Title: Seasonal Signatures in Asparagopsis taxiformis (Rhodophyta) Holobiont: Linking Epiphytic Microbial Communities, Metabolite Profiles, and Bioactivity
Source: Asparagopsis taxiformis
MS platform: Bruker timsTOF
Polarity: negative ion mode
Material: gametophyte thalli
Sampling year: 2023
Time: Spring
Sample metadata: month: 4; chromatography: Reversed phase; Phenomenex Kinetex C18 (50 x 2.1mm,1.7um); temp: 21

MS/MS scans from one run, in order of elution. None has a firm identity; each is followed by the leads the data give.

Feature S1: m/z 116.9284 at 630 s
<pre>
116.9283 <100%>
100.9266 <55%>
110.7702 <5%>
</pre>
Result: Reads as inorganic or metal-containing ion. A better scan would help confirm this. Estimated probability 0.78.

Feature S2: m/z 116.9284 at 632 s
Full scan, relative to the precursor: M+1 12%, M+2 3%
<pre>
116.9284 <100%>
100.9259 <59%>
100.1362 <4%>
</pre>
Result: Reads as inorganic or metal-containing ion. A better scan would help confirm this. Estimated probability 0.78.

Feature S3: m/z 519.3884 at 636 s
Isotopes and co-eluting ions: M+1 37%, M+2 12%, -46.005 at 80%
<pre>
473.3850 <100%> [C27H53O6-]
474.3877 <39%>
475.3799 <14%>
457.3570 <6%>
</pre>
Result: Ion formula probably C28H55O8-. A better scan would help confirm this. Estimated probability 0.84.
